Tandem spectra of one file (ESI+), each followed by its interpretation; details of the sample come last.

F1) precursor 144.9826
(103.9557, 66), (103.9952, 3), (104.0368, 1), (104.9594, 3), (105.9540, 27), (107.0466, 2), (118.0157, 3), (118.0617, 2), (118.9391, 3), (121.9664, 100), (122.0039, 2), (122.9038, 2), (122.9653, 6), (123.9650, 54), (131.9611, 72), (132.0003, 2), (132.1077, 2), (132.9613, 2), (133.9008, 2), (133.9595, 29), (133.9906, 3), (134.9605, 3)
Reads as inorganic or metal-containing ion. Confidence 0.80. tR 14.0 min.

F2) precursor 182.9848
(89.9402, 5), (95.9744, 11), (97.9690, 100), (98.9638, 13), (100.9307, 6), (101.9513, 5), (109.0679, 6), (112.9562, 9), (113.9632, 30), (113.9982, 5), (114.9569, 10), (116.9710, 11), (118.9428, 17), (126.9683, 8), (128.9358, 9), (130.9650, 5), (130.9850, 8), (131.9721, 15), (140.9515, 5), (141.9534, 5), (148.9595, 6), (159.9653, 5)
Reads as inorganic or metal-containing ion. Confidence 0.80. tR 0.1 min.

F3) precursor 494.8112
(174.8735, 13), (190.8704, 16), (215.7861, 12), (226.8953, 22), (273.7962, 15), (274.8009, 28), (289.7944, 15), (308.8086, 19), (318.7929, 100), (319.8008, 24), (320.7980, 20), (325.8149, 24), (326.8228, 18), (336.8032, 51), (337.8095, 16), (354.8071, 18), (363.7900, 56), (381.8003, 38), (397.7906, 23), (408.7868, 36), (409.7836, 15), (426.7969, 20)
Reads as inorganic or metal-containing ion. Confidence 0.80. tR 12.4 min.

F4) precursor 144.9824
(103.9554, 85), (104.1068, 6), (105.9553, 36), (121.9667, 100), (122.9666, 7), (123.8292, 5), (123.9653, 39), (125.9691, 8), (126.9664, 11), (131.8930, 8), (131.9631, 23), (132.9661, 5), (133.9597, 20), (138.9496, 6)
Reads as inorganic or metal-containing ion. Confidence 0.80. tR 11.8 min.

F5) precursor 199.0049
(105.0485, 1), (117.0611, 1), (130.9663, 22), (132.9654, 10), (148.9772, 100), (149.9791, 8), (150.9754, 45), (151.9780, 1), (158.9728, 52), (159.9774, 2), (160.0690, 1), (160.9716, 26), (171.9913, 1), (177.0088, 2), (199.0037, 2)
Reads as inorganic or metal-containing ion. Confidence 0.80. tR 15.0 min.

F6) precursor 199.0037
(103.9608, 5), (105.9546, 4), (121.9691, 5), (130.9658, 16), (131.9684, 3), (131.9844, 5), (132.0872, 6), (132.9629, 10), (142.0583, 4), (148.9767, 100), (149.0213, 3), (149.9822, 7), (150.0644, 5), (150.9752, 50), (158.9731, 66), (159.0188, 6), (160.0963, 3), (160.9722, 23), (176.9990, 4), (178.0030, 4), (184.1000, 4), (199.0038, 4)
Reads as inorganic or metal-containing ion. Confidence 0.80. tR 13.7 min.

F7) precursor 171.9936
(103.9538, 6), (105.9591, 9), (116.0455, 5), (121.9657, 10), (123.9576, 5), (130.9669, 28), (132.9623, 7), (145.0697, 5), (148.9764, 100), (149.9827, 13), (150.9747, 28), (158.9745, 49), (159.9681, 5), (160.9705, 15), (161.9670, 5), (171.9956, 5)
Reads as inorganic or metal-containing ion. Confidence 0.80. tR 14.1 min.

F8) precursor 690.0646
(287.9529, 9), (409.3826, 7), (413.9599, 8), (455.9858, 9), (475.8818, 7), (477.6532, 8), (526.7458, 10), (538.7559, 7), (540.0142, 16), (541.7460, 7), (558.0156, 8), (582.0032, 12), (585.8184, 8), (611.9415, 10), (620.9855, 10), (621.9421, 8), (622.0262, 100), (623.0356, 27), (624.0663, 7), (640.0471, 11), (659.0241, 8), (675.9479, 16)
Tentative formulas, best first: C21H24NO25+ (57% of fragment height). tR 3.0 min.

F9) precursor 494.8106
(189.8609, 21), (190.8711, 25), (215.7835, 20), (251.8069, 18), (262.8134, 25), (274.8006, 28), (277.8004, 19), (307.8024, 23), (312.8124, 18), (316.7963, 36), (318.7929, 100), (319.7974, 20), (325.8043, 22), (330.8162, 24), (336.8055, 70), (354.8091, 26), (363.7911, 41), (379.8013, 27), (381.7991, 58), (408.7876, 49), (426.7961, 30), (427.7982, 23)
Reads as inorganic or metal-containing ion. This scan alone may not settle the call. Confidence 0.78. tR 11.8 min.

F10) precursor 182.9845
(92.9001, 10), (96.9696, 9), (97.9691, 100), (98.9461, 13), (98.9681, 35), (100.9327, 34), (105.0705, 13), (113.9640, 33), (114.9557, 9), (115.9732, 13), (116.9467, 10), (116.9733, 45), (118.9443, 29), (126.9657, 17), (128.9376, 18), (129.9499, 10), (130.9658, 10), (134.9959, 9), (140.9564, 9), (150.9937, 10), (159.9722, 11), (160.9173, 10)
No confident match or formula. tR 6.8 min.

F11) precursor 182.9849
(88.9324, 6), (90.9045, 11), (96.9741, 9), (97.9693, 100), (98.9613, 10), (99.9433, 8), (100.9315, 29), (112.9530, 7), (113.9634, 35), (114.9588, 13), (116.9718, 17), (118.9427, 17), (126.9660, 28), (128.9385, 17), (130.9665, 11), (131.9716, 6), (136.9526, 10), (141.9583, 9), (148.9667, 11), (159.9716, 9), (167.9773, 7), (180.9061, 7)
Reads as inorganic or metal-containing ion. Confidence 0.80. tR 1.2 min.

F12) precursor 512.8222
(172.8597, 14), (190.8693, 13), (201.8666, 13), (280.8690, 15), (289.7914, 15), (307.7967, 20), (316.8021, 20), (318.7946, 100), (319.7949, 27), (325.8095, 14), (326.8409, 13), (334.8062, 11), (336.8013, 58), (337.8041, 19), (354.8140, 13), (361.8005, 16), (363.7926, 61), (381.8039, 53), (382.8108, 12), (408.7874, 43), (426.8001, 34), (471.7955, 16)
Reads as inorganic or metal-containing ion. Confidence 0.80. tR 12.8 min.

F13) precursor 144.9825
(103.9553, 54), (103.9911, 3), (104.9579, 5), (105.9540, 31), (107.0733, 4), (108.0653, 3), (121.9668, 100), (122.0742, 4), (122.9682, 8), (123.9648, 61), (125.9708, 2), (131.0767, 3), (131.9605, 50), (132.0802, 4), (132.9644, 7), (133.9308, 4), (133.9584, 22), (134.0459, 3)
Reads as inorganic or metal-containing ion. Confidence 0.80. tR 12.4 min.

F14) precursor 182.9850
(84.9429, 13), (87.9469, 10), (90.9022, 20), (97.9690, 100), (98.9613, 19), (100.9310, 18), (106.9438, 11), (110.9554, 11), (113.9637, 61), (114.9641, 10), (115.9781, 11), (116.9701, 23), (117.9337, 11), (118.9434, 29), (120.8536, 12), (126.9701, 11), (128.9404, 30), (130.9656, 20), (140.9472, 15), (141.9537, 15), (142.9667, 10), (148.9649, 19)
Reads as inorganic or metal-containing ion. This scan alone may not settle the call. Confidence 0.78. tR 2.8 min.

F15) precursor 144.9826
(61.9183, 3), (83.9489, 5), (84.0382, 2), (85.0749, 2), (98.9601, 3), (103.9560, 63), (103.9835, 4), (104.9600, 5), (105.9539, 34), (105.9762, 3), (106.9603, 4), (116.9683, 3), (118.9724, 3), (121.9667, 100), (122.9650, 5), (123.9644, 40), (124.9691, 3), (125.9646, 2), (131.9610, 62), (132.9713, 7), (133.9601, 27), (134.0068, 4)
Reads as inorganic or metal-containing ion. Confidence 0.80. tR 12.9 min.

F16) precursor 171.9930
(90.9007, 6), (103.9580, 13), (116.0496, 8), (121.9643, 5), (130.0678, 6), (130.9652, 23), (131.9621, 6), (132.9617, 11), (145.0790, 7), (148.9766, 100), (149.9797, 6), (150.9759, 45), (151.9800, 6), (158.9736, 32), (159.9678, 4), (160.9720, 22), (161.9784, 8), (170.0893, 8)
Reads as inorganic or metal-containing ion. Confidence 0.80. tR 14.7 min.

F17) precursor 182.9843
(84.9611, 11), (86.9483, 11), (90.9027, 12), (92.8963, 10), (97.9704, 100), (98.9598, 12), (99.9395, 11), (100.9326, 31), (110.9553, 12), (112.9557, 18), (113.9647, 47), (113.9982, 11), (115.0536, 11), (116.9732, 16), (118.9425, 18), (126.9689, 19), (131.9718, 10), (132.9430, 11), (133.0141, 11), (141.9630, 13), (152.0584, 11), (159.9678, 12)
Unknown. tR 5.7 min.

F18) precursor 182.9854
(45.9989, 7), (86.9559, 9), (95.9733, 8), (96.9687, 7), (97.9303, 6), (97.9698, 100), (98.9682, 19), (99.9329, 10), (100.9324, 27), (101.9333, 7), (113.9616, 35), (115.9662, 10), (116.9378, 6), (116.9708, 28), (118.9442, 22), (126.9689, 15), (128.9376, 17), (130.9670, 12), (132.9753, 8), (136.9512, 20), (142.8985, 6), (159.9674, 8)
Reads as inorganic or metal-containing ion. This scan alone may not settle the call. Confidence 0.78. tR 1.7 min.

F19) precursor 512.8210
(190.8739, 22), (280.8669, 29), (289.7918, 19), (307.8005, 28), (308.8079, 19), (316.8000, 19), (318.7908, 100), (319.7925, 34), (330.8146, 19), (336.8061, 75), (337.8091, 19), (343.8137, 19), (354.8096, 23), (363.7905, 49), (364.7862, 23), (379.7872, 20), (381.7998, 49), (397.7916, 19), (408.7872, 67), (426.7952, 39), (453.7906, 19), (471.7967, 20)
Reads as inorganic or metal-containing ion. Confidence 0.80. tR 12.3 min.

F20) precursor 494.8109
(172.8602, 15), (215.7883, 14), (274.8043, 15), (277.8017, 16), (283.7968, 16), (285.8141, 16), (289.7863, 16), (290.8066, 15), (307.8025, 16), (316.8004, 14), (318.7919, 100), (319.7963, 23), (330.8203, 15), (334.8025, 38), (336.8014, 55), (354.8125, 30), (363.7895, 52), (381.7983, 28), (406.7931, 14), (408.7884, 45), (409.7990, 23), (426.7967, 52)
Reads as inorganic or metal-containing ion. Confidence 0.80. tR 12.9 min.

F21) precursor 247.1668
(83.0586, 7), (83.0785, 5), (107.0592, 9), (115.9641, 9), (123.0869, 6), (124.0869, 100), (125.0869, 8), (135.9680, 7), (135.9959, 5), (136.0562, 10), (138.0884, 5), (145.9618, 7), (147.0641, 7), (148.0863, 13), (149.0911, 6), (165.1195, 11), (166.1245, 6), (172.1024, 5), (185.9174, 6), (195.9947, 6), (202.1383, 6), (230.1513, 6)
Ion formula probably C12H19N6+. This scan alone may not settle the call. Confidence 0.81. tR 12.8 min.
Fragment ions: 148.0863: C8H10N3+ loss of C4H9N3; 124.0869: C6H10N3+; 107.0592: C6H7N2+

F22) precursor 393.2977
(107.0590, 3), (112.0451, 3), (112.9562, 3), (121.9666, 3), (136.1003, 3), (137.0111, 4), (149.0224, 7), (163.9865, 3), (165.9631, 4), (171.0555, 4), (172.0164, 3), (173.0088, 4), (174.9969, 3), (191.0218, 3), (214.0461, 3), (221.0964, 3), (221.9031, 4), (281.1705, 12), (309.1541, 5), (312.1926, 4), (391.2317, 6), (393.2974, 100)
Ion formula probably C22H42NaO4+. Another ion of the same compound would help confirm this. tR 12.3 min.

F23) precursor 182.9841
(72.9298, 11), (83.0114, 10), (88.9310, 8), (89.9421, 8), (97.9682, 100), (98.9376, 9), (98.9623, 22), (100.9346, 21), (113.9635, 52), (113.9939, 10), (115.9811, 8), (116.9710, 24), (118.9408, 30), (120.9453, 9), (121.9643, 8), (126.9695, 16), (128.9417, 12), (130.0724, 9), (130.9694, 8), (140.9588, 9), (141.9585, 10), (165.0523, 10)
Reads as inorganic or metal-containing ion. This scan alone may not settle the call. Confidence 0.71. tR 3.4 min.

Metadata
Acquired on: maXis Impact
Run type: blank
Method: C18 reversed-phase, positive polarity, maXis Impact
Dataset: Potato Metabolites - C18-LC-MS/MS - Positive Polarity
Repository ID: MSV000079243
